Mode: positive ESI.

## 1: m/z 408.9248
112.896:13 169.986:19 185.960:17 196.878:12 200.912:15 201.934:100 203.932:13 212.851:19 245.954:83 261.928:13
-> Reads as inorganic or metal-containing ion. (p = 0.80). Observed at 0.3 min.

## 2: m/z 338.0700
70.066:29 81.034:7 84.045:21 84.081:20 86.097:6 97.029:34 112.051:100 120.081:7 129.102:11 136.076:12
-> Small ions: 129.102 C6H13N2O+, 120.081 C8H10N+, 112.051 C4H6N3O+, 97.029 C5H5O2+, 86.097 C5H12N+, 84.081 C5H10N+, 84.045 C4H6NO+, 81.034 C5H5O+, 70.066 C4H8N+. Often a marker: 84.081 (lysine or pipecolate immonium), 84.045 (glutamate or glutamine fragment), 70.066 (proline immonium); isomers are possible. Formula candidates: C18H13ClN3O2+ 0.29. Observed at 0.4 min.

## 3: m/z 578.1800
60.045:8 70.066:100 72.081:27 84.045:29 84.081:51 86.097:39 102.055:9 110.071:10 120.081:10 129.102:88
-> Small ions: 129.102 C6H13N2O+, 120.081 C8H10N+, 110.071 C5H8N3+, 102.055 C4H8NO2+, 86.097 C5H12N+, 84.081 C5H10N+, 84.045 C4H6NO+, 72.081 C4H10N+, 70.066 C4H8N+, 60.045 C2H6NO+. Often a marker: 86.097 (leucine or isoleucine immonium), 84.081 (lysine or pipecolate immonium), 84.045 (glutamate or glutamine fragment); isomers are possible. Observed at 3.0 min.

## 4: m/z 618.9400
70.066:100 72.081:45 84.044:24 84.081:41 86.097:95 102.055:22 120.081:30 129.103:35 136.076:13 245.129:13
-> Small ions: 136.076 C8H10NO+, 129.103 C6H13N2O+, 120.081 C8H10N+, 102.055 C4H8NO2+, 86.097 C5H12N+, 84.081 C5H10N+, 84.044 C4H6NO+, 72.081 C4H10N+, 70.066 C4H8N+. Often a marker: 120.081 (phenylalanine immonium), 86.097 (leucine or isoleucine immonium), 84.081 (lysine or pipecolate immonium); isomers are possible. Observed at 3.1 min.

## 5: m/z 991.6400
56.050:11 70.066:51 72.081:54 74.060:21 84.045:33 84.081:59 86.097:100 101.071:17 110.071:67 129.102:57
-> Small ions: 129.102 C6H13N2O+, 110.071 C5H8N3+, 101.071 C4H9N2O+, 86.097 C5H12N+, 84.081 C5H10N+, 84.045 C4H6NO+, 74.060 C3H8NO+, 72.081 C4H10N+, 70.066 C4H8N+, 56.050 C3H6N+. Often a marker: 110.071 (histidine immonium), 86.097 (leucine or isoleucine immonium), 84.081 (lysine or pipecolate immonium); isomers are possible. Observed at 3.6 min.

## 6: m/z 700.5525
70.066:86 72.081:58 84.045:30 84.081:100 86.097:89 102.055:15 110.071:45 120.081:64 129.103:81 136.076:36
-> Small ions: 129.103 C6H13N2O+, 120.081 C8H10N+, 110.071 C5H8N3+, 102.055 C4H8NO2+, 86.097 C5H12N+, 84.081 C5H10N+, 84.045 C4H6NO+, 72.081 C4H10N+, 70.066 C4H8N+. Often a marker: 120.081 (phenylalanine immonium), 110.071 (histidine immonium), 86.097 (leucine or isoleucine immonium); isomers are possible. Observed at 3.8 min.

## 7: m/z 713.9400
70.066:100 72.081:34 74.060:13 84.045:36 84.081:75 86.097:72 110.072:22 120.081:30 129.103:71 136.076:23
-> Small ions: 136.076 C8H10NO+, 129.103 C6H13N2O+, 120.081 C8H10N+, 110.072 C5H8N3+, 86.097 C5H12N+, 84.081 C5H10N+, 84.045 C4H6NO+, 74.060 C3H8NO+, 72.081 C4H10N+, 70.066 C4H8N+. Often a marker: 136.076 (tyrosine immonium), 120.081 (phenylalanine immonium), 110.072 (histidine immonium); isomers are possible. Observed at 3.9 min.

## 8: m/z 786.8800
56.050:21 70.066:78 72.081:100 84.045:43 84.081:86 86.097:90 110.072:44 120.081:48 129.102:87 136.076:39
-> Small ions: 136.076 C8H10NO+, 129.102 C6H13N2O+, 120.081 C8H10N+, 110.072 C5H8N3+, 86.097 C5H12N+, 84.081 C5H10N+, 84.045 C4H6NO+, 72.081 C4H10N+, 70.066 C4H8N+, 56.050 C3H6N+. Often a marker: 136.076 (tyrosine immonium), 120.081 (phenylalanine immonium), 110.072 (histidine immonium); isomers are possible. Observed at 3.9 min.

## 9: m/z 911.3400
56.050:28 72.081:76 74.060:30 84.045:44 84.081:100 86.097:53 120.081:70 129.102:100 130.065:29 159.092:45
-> Small ions: 159.092 C10H11N2+, 130.065 C9H8N+, 129.102 C6H13N2O+, 120.081 C8H10N+, 86.097 C5H12N+, 84.081 C5H10N+, 84.045 C4H6NO+, 74.060 C3H8NO+, 72.081 C4H10N+, 56.050 C3H6N+. Often a marker: 159.092 (tryptophan immonium), 130.065 (indole methylene), 120.081 (phenylalanine immonium); isomers are possible. Observed at 4.0 min.

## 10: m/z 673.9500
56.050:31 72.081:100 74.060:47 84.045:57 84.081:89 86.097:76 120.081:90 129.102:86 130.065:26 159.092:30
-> Small ions: 159.092 C10H11N2+, 130.065 C9H8N+, 129.102 C6H13N2O+, 120.081 C8H10N+, 86.097 C5H12N+, 84.081 C5H10N+, 84.045 C4H6NO+, 74.060 C3H8NO+, 72.081 C4H10N+, 56.050 C3H6N+. Often a marker: 159.092 (tryptophan immonium), 130.065 (indole methylene), 120.081 (phenylalanine immonium); isomers are possible. Observed at 4.0 min.

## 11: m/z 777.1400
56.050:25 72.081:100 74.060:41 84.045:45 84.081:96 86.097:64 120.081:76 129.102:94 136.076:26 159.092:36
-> Small ions: 159.092 C10H11N2+, 136.076 C8H10NO+, 129.102 C6H13N2O+, 120.081 C8H10N+, 86.097 C5H12N+, 84.081 C5H10N+, 84.045 C4H6NO+, 74.060 C3H8NO+, 72.081 C4H10N+, 56.050 C3H6N+. Often a marker: 159.092 (tryptophan immonium), 136.076 (tyrosine immonium), 120.081 (phenylalanine immonium); isomers are possible. Observed at 4.0 min.

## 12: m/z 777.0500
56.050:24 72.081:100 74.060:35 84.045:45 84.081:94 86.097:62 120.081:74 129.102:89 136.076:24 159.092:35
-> Small ions: 159.092 C10H11N2+, 136.076 C8H10NO+, 129.102 C6H13N2O+, 120.081 C8H10N+, 86.097 C5H12N+, 84.081 C5H10N+, 84.045 C4H6NO+, 74.060 C3H8NO+, 72.081 C4H10N+, 56.050 C3H6N+. Often a marker: 159.092 (tryptophan immonium), 136.076 (tyrosine immonium), 120.081 (phenylalanine immonium); isomers are possible. Observed at 4.0 min.

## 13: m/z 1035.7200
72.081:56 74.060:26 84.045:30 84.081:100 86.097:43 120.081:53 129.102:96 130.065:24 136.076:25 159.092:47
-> Small ions: 159.092 C10H11N2+, 136.076 C8H10NO+, 130.065 C9H8N+, 129.102 C6H13N2O+, 120.081 C8H10N+, 86.097 C5H12N+, 84.081 C5H10N+, 84.045 C4H6NO+, 74.060 C3H8NO+, 72.081 C4H10N+. Often a marker: 159.092 (tryptophan immonium), 136.076 (tyrosine immonium), 130.065 (indole methylene); isomers are possible. Observed at 4.1 min.

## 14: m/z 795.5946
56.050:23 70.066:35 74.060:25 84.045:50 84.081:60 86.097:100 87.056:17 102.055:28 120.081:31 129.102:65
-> Small ions: 129.102 C6H13N2O+, 120.081 C8H10N+, 102.055 C4H8NO2+, 87.056 C3H7N2O+, 86.097 C5H12N+, 84.081 C5H10N+, 84.045 C4H6NO+, 74.060 C3H8NO+, 70.066 C4H8N+, 56.050 C3H6N+. Often a marker: 120.081 (phenylalanine immonium), 86.097 (leucine or isoleucine immonium), 84.081 (lysine or pipecolate immonium); isomers are possible. Observed at 4.1 min.

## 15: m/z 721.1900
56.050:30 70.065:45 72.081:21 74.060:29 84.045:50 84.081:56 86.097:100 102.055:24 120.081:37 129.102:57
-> Small ions: 129.102 C6H13N2O+, 120.081 C8H10N+, 102.055 C4H8NO2+, 86.097 C5H12N+, 84.081 C5H10N+, 84.045 C4H6NO+, 74.060 C3H8NO+, 72.081 C4H10N+, 70.065 C4H8N+, 56.050 C3H6N+. Often a marker: 120.081 (phenylalanine immonium), 86.097 (leucine or isoleucine immonium), 84.081 (lysine or pipecolate immonium); isomers are possible. Observed at 4.1 min.

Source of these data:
Species: Mus musculus
Mass spectrometer: Q Exactive
Preparation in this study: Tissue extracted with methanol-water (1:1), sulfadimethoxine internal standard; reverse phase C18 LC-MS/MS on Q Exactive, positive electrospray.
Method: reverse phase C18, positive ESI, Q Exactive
Extract: methanol-water (1:1)
Data set: ABX 3D Mouse Plates 1-16
